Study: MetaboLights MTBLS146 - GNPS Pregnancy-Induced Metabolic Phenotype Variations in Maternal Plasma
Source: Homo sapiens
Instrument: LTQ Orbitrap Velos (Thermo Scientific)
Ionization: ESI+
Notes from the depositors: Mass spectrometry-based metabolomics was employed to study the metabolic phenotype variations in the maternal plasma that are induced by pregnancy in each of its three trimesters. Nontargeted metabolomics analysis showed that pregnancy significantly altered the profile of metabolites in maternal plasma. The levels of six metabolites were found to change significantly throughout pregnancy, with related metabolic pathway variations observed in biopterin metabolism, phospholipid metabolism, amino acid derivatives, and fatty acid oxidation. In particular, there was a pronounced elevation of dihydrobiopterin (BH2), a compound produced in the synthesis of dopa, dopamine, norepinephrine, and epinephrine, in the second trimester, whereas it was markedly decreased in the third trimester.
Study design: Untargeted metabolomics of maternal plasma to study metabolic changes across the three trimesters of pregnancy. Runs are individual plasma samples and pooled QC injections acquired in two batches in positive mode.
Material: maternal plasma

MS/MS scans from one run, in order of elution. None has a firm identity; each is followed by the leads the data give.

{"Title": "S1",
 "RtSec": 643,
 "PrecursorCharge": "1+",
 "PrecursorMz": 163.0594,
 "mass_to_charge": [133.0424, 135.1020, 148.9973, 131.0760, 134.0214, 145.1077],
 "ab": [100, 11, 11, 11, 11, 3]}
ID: Tentative composition C6H11O5+. This scan alone may not settle the call. Some main peaks are unassigned, so the spectrum may be mixed.

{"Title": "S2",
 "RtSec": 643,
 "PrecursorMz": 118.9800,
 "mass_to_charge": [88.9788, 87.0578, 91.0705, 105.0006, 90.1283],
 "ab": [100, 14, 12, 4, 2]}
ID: Likely inorganic or metal-containing ion. This scan alone may not settle the call.

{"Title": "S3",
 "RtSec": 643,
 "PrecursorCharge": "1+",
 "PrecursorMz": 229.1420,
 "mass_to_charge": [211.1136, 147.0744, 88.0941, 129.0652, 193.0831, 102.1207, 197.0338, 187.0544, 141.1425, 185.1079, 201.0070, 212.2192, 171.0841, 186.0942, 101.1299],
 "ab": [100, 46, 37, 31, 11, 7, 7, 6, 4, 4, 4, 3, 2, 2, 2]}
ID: Tentative composition C12H21O4+. This scan alone may not settle the call. Some main peaks are unassigned, so the spectrum may be mixed.

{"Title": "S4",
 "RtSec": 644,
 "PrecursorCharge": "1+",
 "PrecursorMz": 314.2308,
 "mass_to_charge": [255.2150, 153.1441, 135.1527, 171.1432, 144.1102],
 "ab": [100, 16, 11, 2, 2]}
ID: Tentative composition C17H32NO4+. This scan alone may not settle the call. Some main peaks are unassigned, so the spectrum may be mixed.

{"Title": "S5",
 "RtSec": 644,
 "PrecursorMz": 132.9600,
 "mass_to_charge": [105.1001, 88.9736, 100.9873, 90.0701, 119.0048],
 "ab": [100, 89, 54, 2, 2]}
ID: Likely inorganic or metal-containing ion. This scan alone may not settle the call.

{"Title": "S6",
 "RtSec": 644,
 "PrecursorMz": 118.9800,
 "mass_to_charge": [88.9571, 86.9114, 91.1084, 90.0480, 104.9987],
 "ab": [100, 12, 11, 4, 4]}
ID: Likely inorganic or metal-containing ion.

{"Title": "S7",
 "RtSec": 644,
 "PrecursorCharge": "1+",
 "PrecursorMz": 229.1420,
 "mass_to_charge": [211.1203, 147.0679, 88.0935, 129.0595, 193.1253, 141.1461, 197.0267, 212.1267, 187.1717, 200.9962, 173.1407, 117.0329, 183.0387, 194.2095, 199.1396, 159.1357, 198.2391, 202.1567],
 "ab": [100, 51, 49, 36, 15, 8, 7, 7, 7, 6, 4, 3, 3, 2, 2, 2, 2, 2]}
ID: Ion formula C12H21O4+; adduct and structure open. This scan alone may not settle the call. Some main peaks are unassigned, so the spectrum may be mixed.

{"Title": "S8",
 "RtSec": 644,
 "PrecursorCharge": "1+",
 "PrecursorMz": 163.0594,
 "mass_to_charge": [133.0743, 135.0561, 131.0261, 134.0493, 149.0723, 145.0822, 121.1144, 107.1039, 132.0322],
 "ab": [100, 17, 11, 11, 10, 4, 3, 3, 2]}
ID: Tentative composition C6H11O5+. This scan alone may not settle the call. Some main peaks are unassigned, so the spectrum may be mixed.
